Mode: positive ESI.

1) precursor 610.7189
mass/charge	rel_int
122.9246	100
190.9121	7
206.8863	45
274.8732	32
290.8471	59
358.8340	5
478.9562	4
Reads as inorganic or metal-containing ion. (p = 0.80). Eluted at 9.3 min.

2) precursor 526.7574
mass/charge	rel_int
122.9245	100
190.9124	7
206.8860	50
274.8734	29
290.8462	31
Reads as inorganic or metal-containing ion. (p = 0.80). Eluted at 9.4 min.

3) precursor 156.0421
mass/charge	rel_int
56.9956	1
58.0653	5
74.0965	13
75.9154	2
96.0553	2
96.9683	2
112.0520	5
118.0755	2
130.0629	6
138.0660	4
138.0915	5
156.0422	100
Neutral losses: CO2 to 112.0520, C3H9N to 96.9683, H3PO4 to 58.0653. Low-mass fragments fit 58.0653 C3H8N+. Eluted at 9.4 min.

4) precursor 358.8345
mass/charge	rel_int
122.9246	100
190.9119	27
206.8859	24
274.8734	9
Reads as inorganic or metal-containing ion. (p = 0.80). Eluted at 9.4 min.

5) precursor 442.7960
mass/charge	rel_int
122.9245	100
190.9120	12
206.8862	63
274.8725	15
Reads as inorganic or metal-containing ion. (p = 0.80). Eluted at 9.4 min.

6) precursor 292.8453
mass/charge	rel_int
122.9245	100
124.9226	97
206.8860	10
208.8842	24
Reads as inorganic or metal-containing ion. (p = 0.80). Eluted at 9.5 min.

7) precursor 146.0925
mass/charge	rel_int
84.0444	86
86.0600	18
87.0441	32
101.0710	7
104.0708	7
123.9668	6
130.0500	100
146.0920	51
Ion C5H12N3O2+, likely [M+H]+ of C5H11N3O2; structure open. Likely class: Carboxylic acids and derivatives. (p = 0.99). Eluted at 9.6 min.
Annotated peaks: m/z 146.0920 precursor; m/z 104.0708 C4H10NO2+ (CH2N2 lost); m/z 101.0710 C4H9N2O+ (CH3NO lost); m/z 87.0441 C4H7O2+ (CH5N3 lost); m/z 86.0600 C4H8NO+ (CH4N2O lost); m/z 84.0444 C4H6NO+ (CH6N2O lost)
Ranked candidates for C5H11N3O2 [M+H]+: 4-guanidinobutanoic acid, NC(N)=NCCCC(=O)O: 0.38; not listed: 0.62

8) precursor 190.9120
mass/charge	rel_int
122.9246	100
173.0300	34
Reads as salt cluster ion (C2H2O4NaK2+). A better scan would help confirm this. (p = 0.92). Eluted at 9.8 min.

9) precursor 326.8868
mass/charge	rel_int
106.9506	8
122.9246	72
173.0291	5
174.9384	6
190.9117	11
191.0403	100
Reads as inorganic or metal-containing ion. (p = 0.80). Eluted at 9.8 min.

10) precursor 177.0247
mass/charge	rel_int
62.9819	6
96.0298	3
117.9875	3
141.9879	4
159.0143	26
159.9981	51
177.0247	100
Neutral losses: NH3 to 159.9981, H2O to 159.0143. Eluted at 9.8 min.

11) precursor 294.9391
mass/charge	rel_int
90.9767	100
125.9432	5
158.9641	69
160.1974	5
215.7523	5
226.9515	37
Reads as inorganic or metal-containing ion. (p = 0.80). Eluted at 9.8 min.

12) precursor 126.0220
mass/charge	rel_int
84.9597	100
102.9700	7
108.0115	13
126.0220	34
C2H7NO3S, seen as [M+H]+; assigned to Taurine, NCCS(=O)(=O)O. Some main peaks are unassigned, so the spectrum may be mixed. Eluted at 9.9 min.

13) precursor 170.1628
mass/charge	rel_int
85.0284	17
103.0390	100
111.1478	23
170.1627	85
Unknown. Eluted at 10.1 min.

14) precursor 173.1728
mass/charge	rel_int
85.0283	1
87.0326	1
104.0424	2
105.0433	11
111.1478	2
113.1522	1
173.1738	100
Neutral losses: C2H4O2 to 113.1522. Eluted at 10.1 min.

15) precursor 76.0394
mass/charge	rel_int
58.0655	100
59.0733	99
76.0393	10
Ion formula C2H6NO2+; adduct and structure open. Some main peaks are unassigned, so the spectrum may be mixed. Eluted at 10.2 min.

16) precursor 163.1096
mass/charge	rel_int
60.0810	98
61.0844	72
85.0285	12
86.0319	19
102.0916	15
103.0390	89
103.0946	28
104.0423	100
Low-mass fragments fit 103.0390 C4H7O3+, 102.0916 C5H12NO+, 60.0810 C3H10N+. Eluted at 10.2 min.

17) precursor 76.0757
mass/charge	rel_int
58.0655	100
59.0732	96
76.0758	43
[M+H]+ of C3H9NO; probably Trimethylamine N-oxide, C[N+](C)(C)[O-] or a near isomer. Likely class: Organonitrogen compounds. (p = 0.81). Eluted at 10.2 min.
Annotated peaks: m/z 76.0758 precursor; m/z 58.0655 C3H8N+ (H2O lost)
Ranked candidates: Trimethylamine N-oxide, C[N+](C)(C)[O-] as [M+H]+: 0.44; Hydroxytrimethylaminium, C[N+](C)(C)O as [M]+: 0.04; not listed: 0.52

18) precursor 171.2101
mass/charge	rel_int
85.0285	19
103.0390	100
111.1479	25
Tentative composition C12H27+. Eluted at 10.2 min.

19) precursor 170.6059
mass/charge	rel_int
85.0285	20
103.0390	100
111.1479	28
Unknown. Eluted at 10.3 min.

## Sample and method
Instrument: Q Exactive HF
Preparation in this study: Untargeted LC-MS on Q Exactive HF with data-dependent acquisition, reversed-phase and HILIC, positive mode.
Run type: pooled QC
Method: HILIC, positive mode, DDA
Data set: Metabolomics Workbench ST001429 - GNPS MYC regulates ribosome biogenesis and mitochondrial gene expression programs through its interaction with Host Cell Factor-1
